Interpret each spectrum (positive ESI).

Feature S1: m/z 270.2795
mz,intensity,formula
270.2793,999,precursor
200.2004,719,C12H26NO+ loss of C5H10
201.2038,101,
102.0911,71,C5H12NO+
88.0749,66,C4H10NO+
116.1069,33,C6H14NO+
172.1702,22,
158.1525,21,
130.1223,17,
109.1009,15,
What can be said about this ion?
Likely formula C17H35NO ([M+H]+, ion C17H36NO+). (p = 0.99). Elutes at 8.3 min.
Ranked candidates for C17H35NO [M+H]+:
30% amylamine-C12:0, CCCCCCCCCCCC(=O)NCCCCC
70% not listed

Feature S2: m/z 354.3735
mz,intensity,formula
354.3738,999,precursor
284.2942,263,C18H38NO+ loss of C5H10
285.3001,66,
102.0925,28,
209.0801,26,
116.0697,20,
123.0414,19,
237.1090,15,
181.0818,14,
88.0751,14,C4H10NO+
Identity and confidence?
[M+H]+ of C23H47NO; probably amylamine-C18:0, CCCCCCCCCCCCCCCCCC(=O)NCCCCC or a near isomer. (p = 0.79). Elutes at 10.1 min.
Ranked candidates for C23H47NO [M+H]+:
29% amylamine-C18:0, CCCCCCCCCCCCCCCCCC(=O)NCCCCC
20% N-(3-methylbutyl)octadecanamide, CCCCCCCCCCCCCCCCCC(=O)NCCC(C)C
4% N-pentan-3-yloctadecanamide, CCCCCCCCCCCCCCCCCC(=O)NC(CC)CC
47% not listed

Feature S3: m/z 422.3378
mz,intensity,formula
156.0762,999,C6H10N3O2+
110.0711,865,C5H8N3+
422.3376,129,precursor
157.0800,86,
111.0719,60,
95.0593,36,
93.0449,24,
Identity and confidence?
Tentatively 3-(1H-imidazol-5-yl)-2-(octadecanoylamino)propanoic acid, CCCCCCCCCCCCCCCCCC(=O)NC(Cc1cnc[nH]1)C(=O)O or a related isomer (C24H43N3O3, [M+H]+). (p = 0.66). Elutes at 7.0 min.
Ranked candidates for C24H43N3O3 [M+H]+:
21% His-C18:0, CCCCCCCCCCCCCCCCCC(=O)NC(Cc1ncc[nH]1)C(=O)O
12% 3-(1H-imidazol-5-yl)-2-(octadecanoylamino)propanoic acid, CCCCCCCCCCCCCCCCCC(=O)NC(Cc1cnc[nH]1)C(=O)O
67% not listed

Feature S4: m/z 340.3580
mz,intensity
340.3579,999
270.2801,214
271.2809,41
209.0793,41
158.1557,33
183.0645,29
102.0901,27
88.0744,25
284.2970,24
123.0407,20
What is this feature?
Ion formula C22H46NO+; adduct and structure open. This scan alone may not settle the call. Elutes at 9.8 min.

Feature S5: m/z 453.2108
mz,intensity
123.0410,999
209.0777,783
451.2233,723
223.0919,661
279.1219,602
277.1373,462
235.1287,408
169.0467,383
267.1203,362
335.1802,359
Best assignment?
Formula: undetermined. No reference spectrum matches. Elutes at 10.8 min.

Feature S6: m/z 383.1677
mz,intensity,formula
123.0405,999,C5H8NaO2+
237.1099,486,C11H18NaO4+
183.0639,468,C9H11O4+
255.1212,450,C13H19O5+
121.0616,405,C6H10NaO+
223.0934,389,C10H16NaO4+
209.0786,386,C9H14NaO4+
181.0844,308,
295.1519,279,C14H24NaO5+ loss of C3H4O3
179.1065,273,C11H15O2+
Identity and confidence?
Likely formula C17H28O8 ([M+Na]+, ion C17H28NaO8+). (p = 0.85). Elutes at 11.8 min.

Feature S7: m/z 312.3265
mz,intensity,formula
312.3257,999,precursor
242.2483,418,C15H32NO+ loss of C5H10
243.2512,81,
102.0906,32,C5H12NO+
88.0742,27,
172.1693,19,C10H22NO+
158.1526,19,C9H20NO+
121.1010,13,
95.0842,13,
296.2957,13,
Annotation?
Tentatively amylamine-C15:0, CCCCCCCCCCCCCCC(=O)NCCCCC or a related isomer (C20H41NO, [M+H]+). Class: Fatty Acyls. (p = 0.52). Elutes at 9.2 min.
Ranked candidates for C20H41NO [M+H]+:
52% amylamine-C15:0, CCCCCCCCCCCCCCC(=O)NCCCCC
5% CCCCCCCCCCCCCCC(=O)NCCC(C)C (in silico)
43% not listed

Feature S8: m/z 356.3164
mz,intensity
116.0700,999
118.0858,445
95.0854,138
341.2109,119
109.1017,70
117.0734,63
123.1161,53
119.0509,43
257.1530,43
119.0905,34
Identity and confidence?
Tentative formulas, best first: C21H42NO3+, score 0.73. Top candidate: [M+H]+ of C21H41NO3. Assuming C21H42NO3+: main product ions: 123.1161 C9H15+, 118.0858 C5H12NO2+, 116.0700 C5H10NO2+, 109.1017 C8H13+, 95.0854 C7H11+. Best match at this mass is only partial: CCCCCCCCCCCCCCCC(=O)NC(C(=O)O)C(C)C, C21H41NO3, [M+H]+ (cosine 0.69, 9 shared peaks). Elutes at 8.7 min.

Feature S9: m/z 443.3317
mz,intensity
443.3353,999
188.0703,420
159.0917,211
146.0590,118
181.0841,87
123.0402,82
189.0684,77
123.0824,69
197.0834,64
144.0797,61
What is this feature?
Small ions: 159.0917 C10H11N2+. Formula: undetermined. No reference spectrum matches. Elutes at 8.9 min.

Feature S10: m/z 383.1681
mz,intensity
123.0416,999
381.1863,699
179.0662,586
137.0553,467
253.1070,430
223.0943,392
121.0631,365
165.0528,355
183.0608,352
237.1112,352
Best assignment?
Tentative composition C17H28NaO8+. This scan alone may not settle the call. Elutes at 10.8 min.

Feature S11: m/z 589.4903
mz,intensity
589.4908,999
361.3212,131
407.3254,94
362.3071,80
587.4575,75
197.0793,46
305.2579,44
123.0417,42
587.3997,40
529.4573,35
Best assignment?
Tentative composition C34H66N2NaO4+. Another ion of the same compound would help confirm this. Elutes at 9.9 min.

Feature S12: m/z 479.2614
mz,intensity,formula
241.0314,999,
151.9832,940,C3H6NO2S2+
122.0267,909,C3H8NO2S+
358.2418,760,
120.0111,260,C3H6NO2S+
359.2451,192,
360.2546,176,C19H38NO3S+
177.9991,164,C5H8NO2S2+
195.0254,152,
153.9984,127,C3H8NO2S2+
What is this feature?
Ion formula C22H43N2O5S2+; adduct and structure open. (p = 0.99). Elutes at 6.8 min.

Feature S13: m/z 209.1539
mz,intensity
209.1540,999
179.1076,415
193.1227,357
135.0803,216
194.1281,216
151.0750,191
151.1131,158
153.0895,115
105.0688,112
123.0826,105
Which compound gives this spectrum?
Tentative composition C13H21O2+. This spectrum alone may not be enough to confirm it. Elutes at 5.9 min.

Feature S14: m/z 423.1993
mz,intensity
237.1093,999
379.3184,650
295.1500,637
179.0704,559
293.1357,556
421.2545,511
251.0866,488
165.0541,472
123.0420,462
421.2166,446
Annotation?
Tentative composition C20H32NaO8+. Elutes at 9.7 min.

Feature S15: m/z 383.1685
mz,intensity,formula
123.0411,999,C5H8NaO2+
209.0809,475,C11H13O4+
197.0794,450,C10H13O4+
255.1223,394,C13H19O5+
137.0570,365,C6H10NaO2+
121.0611,349,C6H10NaO+
237.1079,336,
251.1260,290,
179.0686,269,
235.1017,253,
What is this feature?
Likely formula C17H28O8 ([M+Na]+, ion C17H28NaO8+). (p = 0.85). Elutes at 10.2 min.

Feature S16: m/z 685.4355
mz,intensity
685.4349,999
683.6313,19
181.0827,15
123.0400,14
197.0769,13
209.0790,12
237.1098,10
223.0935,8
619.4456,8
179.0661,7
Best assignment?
Ion formula C42H63NaO4P+; adduct and structure open. Another ion of the same compound would help confirm this. Elutes at 11.7 min.

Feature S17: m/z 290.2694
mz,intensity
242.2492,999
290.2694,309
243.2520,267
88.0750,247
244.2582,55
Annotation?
Tentative composition C16H36NO3+. This scan alone may not settle the call. Elutes at 5.6 min.

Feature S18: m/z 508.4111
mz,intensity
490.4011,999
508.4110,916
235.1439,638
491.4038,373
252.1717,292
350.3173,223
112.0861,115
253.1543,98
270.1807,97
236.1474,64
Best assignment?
Small ions: 112.0861 C5H10N3+. Formula: undetermined. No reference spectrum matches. Elutes at 6.5 min.

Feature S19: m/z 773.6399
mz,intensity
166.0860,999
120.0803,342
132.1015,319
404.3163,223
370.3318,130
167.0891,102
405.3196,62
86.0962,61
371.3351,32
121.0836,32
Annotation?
Small ions: 132.1015 C6H14NO2+, 120.0803 C8H10N+, 86.0962 C5H12N+. Formula: undetermined. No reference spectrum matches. Elutes at 8.8 min.

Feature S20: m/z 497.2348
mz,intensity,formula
123.0419,999,C5H8NaO2+
237.1076,760,
137.0574,687,C6H10NaO2+
209.0757,617,
251.1232,510,
494.5642,510,
181.0846,489,C10H13O3+
223.0967,483,C12H15O4+
163.0722,446,C8H12NaO2+
235.1320,415,C14H19O3+
Identity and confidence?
Tentative composition C23H38NaO10+. (p = 0.67). Elutes at 10.5 min.

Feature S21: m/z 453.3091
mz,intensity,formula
453.3096,999,precursor
198.0527,599,C10H9NNaO2+
199.0556,79,
209.0791,42,
123.0427,33,
188.0701,22,
195.1006,19,
121.0620,17,
137.0571,16,
414.2946,16,
Which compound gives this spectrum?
Likely formula C26H42N2O3 ([M+Na]+, ion C26H42N2NaO3+). Another ion of the same compound would help confirm this. (p = 0.80). Elutes at 8.8 min.

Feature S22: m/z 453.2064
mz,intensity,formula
144.0799,999,C10H10N+
310.1339,897,C21H16N3+
311.1382,312,
453.2087,254,precursor
145.0831,213,
209.0797,50,
451.2250,43,
163.0743,40,
What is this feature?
Tentative composition C31H25N4+. (p = 0.71). Elutes at 5.7 min.
Ranked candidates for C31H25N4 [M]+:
30% c1ccc2c(CC[n+]3cc(-c4c[nH]c5ccccc45)cc(-c4c[nH]c5ccccc45)c3)c[nH]c2c1
70% not listed

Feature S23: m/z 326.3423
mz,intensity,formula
326.3423,999,precursor
256.2637,334,C16H34NO+ loss of C5H10
257.2671,59,
102.0909,21,C5H12NO+
88.0752,21,C4H10NO+
158.1538,19,C9H20NO+
172.1694,12,
116.1067,11,
144.1381,9,
What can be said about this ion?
Likely formula C21H43NO ([M+H]+, ion C21H44NO+). Class: Fatty Acyls. (p = 1.00). Elutes at 9.5 min.
Ranked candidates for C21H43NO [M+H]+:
16% amylamine-C16:0, CCCCCCCCCCCCCCCC(=O)NCCCCC
10% N-(3-methylbutyl)hexadecanamide, CCCCCCCCCCCCCCCC(=O)NCCC(C)C
6% CCCCCCCCCCCCCCCC(=O)NCC(C)CC (in silico)
68% not listed

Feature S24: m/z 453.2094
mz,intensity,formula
193.0842,999,
223.0938,907,C10H16NaO4+
181.0821,880,C8H14NaO3+
209.0775,851,C9H14NaO4+
237.1095,735,C11H18NaO4+
177.0877,676,C9H14NaO2+
235.1302,676,C12H20NaO3+
137.0584,633,
121.0615,603,C6H10NaO+
164.0802,580,
What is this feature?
Tentative composition C21H34NaO9+. (p = 0.84). Elutes at 11.4 min.

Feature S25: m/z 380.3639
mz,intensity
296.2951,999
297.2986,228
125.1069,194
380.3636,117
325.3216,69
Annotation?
Tentative formulas, best first: C23H46N3O+, score 0.83. Top candidate: [M+H]+ of C23H45N3O. Assuming C23H46N3O+: fragments: 325.3216 C20H41N2O+, 296.2951 C19H38NO+, 125.1069 C7H13N2+. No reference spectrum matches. Elutes at 8.8 min.

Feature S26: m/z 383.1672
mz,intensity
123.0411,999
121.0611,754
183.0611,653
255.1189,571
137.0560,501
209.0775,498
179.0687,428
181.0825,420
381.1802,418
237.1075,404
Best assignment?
Tentative composition C17H28NaO8+. This scan alone may not settle the call. Elutes at 11.3 min.

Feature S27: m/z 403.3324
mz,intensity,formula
148.0753,999,C9H10NO+
120.0797,709,C8H10N+
130.0651,578,C9H8N+
136.0771,289,
239.2386,259,
166.0857,250,C9H12NO2+
256.2651,194,
310.2751,187,
149.0802,153,
311.2782,78,
Which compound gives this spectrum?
Likely formula C25H42N2O2 ([M+H]+, ion C25H43N2O2+). (p = 0.76). Elutes at 9.0 min.
Ranked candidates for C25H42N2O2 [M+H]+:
9% N-[(2S)-1-amino-1-oxo-3-phenylpropan-2-yl]hexadecanamide, CCCCCCCCCCCCCCCC(=O)NC(Cc1ccccc1)C(N)=O
4% CCCCCCCCCCCC(=O)NC(Cc1ccccc1)C(=O)NCCCC
87% not listed

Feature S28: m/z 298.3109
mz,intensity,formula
298.3109,999,precursor
228.2326,427,C14H30NO+ loss of C5H10
229.2356,64,
88.0755,40,C4H10NO+
102.0910,39,C5H12NO+
158.1539,19,C9H20NO+
116.1061,19,C6H14NO+
172.1683,17,C10H22NO+
144.1375,13,
Which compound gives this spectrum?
Likely formula C19H39NO ([M+H]+, ion C19H40NO+). Class: Fatty Acyls. (p = 1.00). Elutes at 8.9 min.
Ranked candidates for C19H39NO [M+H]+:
18% amylamine-C14:0, CCCCCCCCCCCCCC(=O)NCCCCC
10% CCCCCCCCCCCCCC(=O)NCC(C)CC (in silico)
4% 3-methylbutan-1-amine tetradecanoyl chloride, CCCCCCCCCCCCCC(=O)NCCC(C)C
68% not listed

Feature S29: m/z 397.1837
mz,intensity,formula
144.0787,999,
181.0844,602,
223.0926,486,C10H16NaO4+
137.0578,483,C6H10NaO2+
237.1107,470,C13H17O4+
163.0737,458,
209.0775,448,C9H14NaO4+
123.0400,369,
267.1242,359,
121.0654,349,C8H9O+
Annotation?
Likely formula C18H30O8 ([M+Na]+, ion C18H30NaO8+). This scan alone may not settle the call. (p = 0.91). Elutes at 9.8 min.

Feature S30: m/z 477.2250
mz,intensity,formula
477.2257,999,precursor
279.0631,920,C15H12NaO4+
280.0651,181,
389.1741,105,C25H25O4+ loss of C2H9NaO2
111.1161,93,C8H15+
171.0054,55,
153.0551,24,
131.0468,22,
390.1762,21,
475.3358,19,
What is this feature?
Tentatively CC(C)C(=O)OCC(C)(C)C(OC(=O)c1ccccc1C(=O)OCc1ccccc1)C(C)C or a related isomer (C27H34O6, [M+Na]+). Class: Benzene and substituted derivatives. (p = 0.55). Elutes at 8.5 min.
Ranked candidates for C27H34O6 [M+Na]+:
55% CC(C)C(=O)OCC(C)(C)C(OC(=O)c1ccccc1C(=O)OCc1ccccc1)C(C)C
8% CCCC(=O)OCC(C)(C)C(OC(=O)c1ccccc1C(=O)OCc1ccccc1)C(C)C
3% CC(C)C(=O)OC(C(C)C)C(C)(C)COC(=O)c1ccccc1C(=O)OCc1ccccc1 (in silico)
34% not listed

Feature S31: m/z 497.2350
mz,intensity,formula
237.1120,999,C13H17O4+
181.0847,828,C10H13O3+
123.0409,806,C5H8NaO2+
309.1701,596,C17H25O5+
137.0570,568,C6H10NaO2+
209.0773,466,C9H14NaO4+
193.0843,456,
251.1240,452,C12H20NaO4+
295.1538,405,C16H23O5+
177.0869,403,
What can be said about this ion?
Tentative composition C23H38NaO10+. This scan alone may not settle the call. (p = 0.60). Elutes at 11.1 min.

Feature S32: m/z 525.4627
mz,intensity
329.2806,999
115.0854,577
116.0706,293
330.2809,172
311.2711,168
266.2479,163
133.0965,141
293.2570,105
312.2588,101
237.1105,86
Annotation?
Small ions: 133.0965 C5H13N2O2+, 116.0706 C5H10NO2+. Formula: undetermined. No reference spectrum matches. Elutes at 9.3 min.

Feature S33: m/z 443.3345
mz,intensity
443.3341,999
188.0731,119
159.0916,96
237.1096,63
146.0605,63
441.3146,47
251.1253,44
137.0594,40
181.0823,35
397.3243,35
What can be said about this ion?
Small ions: 159.0916 C10H11N2+. Formula: undetermined. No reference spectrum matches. Elutes at 9.5 min.

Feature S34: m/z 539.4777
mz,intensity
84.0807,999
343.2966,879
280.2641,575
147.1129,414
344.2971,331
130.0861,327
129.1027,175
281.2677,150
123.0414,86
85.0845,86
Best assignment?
Small ions: 147.1129 C6H15N2O2+, 130.0861 C6H12NO2+, 84.0807 C5H10N+. Formula: undetermined. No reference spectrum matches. Elutes at 9.4 min.

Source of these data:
Instrument: maXis
Material: synthetic N-acyl amide mixture from C16:0 fatty acid
Method: LC-MS/MS positive mode, maXis Q-ToF
Run type: standard
Study: Synthetic mixtures of acyl amides
Tags: acyl amides, lipid
